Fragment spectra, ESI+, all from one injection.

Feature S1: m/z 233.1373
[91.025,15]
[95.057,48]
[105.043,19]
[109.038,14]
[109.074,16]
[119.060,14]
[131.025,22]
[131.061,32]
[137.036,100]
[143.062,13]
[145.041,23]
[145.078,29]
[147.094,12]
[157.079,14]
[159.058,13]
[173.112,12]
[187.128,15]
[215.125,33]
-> Small ions: 119.060 C7H7N2+. No confident formula. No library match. Elutes at 4.0 min.

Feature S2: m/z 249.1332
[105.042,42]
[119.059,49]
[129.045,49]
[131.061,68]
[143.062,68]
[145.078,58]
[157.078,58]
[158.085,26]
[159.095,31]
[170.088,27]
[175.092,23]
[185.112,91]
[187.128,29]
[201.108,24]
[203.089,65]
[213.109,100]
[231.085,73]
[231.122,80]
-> Mass differences fit H2O to 231.122. Small ions: 131.061 C8H7N2+, 129.045 C8H5N2+. No confident formula. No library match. Elutes at 4.0 min.

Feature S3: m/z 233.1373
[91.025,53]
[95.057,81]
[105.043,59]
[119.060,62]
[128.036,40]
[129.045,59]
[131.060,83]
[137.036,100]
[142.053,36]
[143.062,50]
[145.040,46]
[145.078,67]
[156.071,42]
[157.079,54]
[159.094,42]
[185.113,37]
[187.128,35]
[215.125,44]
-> Small ions: 119.060 C7H7N2+. No confident formula. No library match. Elutes at 4.0 min.

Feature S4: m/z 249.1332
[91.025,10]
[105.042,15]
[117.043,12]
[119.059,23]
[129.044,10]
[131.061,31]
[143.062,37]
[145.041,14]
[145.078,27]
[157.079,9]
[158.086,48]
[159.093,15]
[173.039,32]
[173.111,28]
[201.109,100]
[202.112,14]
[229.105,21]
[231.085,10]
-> Small ions: 131.061 C8H7N2+, 129.044 C8H5N2+. No confident formula. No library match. Elutes at 4.1 min.

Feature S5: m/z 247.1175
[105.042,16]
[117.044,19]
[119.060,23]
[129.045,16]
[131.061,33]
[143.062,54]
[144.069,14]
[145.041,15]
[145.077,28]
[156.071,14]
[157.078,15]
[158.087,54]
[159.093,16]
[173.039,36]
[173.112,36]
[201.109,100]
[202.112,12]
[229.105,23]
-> Mass differences fit H2O to 229.105. Small ions: 131.061 C8H7N2+, 129.045 C8H5N2+, 119.060 C7H7N2+. No confident formula. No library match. Elutes at 4.1 min.

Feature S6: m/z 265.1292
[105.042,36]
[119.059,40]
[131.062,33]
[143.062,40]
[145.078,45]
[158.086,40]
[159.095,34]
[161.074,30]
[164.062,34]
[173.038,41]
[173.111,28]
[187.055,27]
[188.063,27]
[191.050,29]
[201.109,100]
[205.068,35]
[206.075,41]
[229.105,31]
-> Ion formula probably C12H17N4O3+. This scan alone may not settle the call. Much of the strong signal is not assigned to this ion. Elutes at 4.1 min.

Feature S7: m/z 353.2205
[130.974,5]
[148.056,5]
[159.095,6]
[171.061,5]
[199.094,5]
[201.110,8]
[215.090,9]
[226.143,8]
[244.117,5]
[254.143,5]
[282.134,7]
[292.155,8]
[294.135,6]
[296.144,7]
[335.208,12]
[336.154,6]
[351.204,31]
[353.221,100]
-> Ion formula probably C20H30N2NaO2+. This scan alone may not settle the call. Elutes at 4.1 min.

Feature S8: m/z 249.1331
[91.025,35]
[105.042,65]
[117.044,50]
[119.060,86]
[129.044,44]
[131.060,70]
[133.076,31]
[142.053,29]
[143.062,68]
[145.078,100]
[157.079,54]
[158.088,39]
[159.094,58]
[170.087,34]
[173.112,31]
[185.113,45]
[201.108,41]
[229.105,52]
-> Small ions: 133.076 C8H9N2+, 131.060 C8H7N2+, 129.044 C8H5N2+, 119.060 C7H7N2+. No confident formula. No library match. Elutes at 4.1 min.

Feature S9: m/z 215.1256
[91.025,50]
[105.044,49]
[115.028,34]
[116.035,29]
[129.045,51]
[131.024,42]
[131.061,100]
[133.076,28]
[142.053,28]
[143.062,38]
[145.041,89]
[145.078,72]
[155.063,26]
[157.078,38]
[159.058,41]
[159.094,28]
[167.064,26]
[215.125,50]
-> Small ions: 133.076 C8H9N2+. No confident formula. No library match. Elutes at 4.1 min.

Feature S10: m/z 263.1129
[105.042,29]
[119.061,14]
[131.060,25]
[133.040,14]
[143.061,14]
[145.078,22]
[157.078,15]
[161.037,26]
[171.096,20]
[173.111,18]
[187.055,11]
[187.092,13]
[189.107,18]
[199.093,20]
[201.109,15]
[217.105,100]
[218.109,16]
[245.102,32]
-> Mass differences fit H2O to 245.102. Small ions: 131.060 C8H7N2+, 119.061 C7H7N2+. No confident formula. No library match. Elutes at 4.1 min.

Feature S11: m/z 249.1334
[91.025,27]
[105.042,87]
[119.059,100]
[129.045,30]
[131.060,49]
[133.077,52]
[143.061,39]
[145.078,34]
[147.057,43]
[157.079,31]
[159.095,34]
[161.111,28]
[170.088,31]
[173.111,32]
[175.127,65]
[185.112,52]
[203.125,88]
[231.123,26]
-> Mass differences fit H2O to 231.123. Small ions: 131.060 C8H7N2+, 129.045 C8H5N2+. No confident formula. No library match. Elutes at 4.2 min.

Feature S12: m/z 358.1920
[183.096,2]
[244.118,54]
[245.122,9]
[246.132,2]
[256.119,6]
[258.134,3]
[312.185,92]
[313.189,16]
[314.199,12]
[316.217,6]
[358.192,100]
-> Mass differences fit CH2O2 to 312.185. No confident formula. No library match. Elutes at 4.2 min.

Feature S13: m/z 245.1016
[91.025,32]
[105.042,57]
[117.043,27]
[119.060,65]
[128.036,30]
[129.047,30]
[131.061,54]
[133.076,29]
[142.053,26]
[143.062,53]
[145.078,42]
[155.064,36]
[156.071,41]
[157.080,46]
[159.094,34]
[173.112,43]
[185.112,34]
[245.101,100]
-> Small ions: 133.076 C8H9N2+, 131.061 C8H7N2+, 119.060 C7H7N2+. No confident formula. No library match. Elutes at 4.2 min.

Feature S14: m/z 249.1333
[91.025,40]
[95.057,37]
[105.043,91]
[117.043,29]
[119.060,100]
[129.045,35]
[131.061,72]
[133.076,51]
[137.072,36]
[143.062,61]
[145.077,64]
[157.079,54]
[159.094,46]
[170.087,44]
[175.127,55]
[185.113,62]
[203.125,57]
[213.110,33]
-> Small ions: 133.076 C8H9N2+, 129.045 C8H5N2+, 119.060 C7H7N2+. No confident formula. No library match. Elutes at 4.3 min.

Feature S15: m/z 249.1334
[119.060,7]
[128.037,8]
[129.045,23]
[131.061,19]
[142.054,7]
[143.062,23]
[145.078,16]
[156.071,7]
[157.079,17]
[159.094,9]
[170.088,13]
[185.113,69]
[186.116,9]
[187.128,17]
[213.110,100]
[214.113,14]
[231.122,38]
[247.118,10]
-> Mass differences fit H2O to 231.122. Small ions: 131.061 C8H7N2+, 129.045 C8H5N2+, 119.060 C7H7N2+. No confident formula. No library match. Elutes at 4.3 min.

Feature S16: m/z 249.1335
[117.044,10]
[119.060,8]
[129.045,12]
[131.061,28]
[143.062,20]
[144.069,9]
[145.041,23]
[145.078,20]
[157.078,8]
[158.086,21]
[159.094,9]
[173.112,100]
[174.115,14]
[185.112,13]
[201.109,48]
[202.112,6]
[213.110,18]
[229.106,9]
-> Small ions: 129.045 C8H5N2+, 119.060 C7H7N2+, 117.044 C7H5N2+. No confident formula. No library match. Elutes at 4.3 min.

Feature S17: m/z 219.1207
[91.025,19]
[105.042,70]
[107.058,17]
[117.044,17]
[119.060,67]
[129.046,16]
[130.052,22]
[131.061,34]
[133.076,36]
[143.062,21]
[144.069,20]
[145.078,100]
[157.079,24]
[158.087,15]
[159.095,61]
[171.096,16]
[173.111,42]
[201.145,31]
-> No confident formula. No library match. Elutes at 4.4 min.

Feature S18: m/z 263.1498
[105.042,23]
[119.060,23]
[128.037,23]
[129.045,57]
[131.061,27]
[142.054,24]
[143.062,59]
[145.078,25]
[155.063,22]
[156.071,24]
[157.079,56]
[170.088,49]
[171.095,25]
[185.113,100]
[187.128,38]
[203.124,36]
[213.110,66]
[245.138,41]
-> Ion formula probably C12H23O6+. This spectrum alone may not be enough to confirm it. Much of the strong signal is not assigned to this ion. Elutes at 4.5 min.

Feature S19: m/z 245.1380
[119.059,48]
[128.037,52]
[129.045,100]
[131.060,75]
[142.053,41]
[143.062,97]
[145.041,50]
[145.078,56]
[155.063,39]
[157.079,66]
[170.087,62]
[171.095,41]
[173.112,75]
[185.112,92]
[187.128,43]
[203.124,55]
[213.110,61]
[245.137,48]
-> Small ions: 131.060 C8H7N2+, 129.045 C8H5N2+. No confident formula. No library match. Elutes at 4.5 min.

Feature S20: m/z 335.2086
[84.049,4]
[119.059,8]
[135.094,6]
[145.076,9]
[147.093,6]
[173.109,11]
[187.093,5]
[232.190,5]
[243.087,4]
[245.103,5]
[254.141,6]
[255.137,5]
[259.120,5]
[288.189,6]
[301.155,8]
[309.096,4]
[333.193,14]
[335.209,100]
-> Small ions: 145.076 C9H9N2+. No confident formula. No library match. Elutes at 4.5 min.

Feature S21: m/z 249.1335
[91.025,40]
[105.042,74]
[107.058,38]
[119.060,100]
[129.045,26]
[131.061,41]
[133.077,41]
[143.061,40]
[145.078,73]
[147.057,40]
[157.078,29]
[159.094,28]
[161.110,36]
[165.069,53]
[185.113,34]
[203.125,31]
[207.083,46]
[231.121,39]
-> Mass differences fit H2O to 231.121. Small ions: 133.077 C8H9N2+, 131.061 C8H7N2+, 129.045 C8H5N2+, 119.060 C7H7N2+. No confident formula. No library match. Elutes at 4.6 min.

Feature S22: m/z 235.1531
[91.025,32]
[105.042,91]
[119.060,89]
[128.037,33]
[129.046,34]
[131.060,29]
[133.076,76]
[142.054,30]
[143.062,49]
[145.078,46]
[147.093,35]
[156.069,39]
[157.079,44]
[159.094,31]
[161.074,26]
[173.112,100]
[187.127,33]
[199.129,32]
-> Small ions: 131.060 C8H7N2+, 119.060 C7H7N2+. No confident formula. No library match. Elutes at 4.6 min.

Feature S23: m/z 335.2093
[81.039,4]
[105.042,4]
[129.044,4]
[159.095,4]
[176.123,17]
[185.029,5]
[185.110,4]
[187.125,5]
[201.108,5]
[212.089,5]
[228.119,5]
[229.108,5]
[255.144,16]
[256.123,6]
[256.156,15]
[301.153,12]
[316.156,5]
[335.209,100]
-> Small ions: 129.044 C8H5N2+. No confident formula. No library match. Elutes at 4.6 min.

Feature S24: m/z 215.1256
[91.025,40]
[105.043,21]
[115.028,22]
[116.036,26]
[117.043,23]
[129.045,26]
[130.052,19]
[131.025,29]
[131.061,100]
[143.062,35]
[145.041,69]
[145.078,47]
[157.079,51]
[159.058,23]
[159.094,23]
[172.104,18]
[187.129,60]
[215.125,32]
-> No confident formula. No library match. Elutes at 4.8 min.

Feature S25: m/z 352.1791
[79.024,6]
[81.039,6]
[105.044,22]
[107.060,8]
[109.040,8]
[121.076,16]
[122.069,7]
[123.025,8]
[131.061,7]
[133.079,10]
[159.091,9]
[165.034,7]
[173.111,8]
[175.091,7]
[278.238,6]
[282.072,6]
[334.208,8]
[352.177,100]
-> Small ions: 159.091 C10H11N2+, 131.061 C8H7N2+, 121.076 C7H9N2+, 107.060 C6H7N2+, 105.044 C6H5N2+. Commonly read as 159.091 (tryptophan immonium), though other structures fit. No confident formula. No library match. Elutes at 4.8 min.

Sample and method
Species: Lactarius scrobiculatus
Mass spectrometer: impact HD
Study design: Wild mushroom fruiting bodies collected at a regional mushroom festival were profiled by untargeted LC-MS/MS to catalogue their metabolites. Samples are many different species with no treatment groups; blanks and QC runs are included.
Material: mushroom fruiting body tissue
Setting: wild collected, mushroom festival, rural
Extract: methanol
Project: Mount Pisgah Mushrooms 2019 Samples
Keywords: Mushrooms, Mount Pisgah
Repository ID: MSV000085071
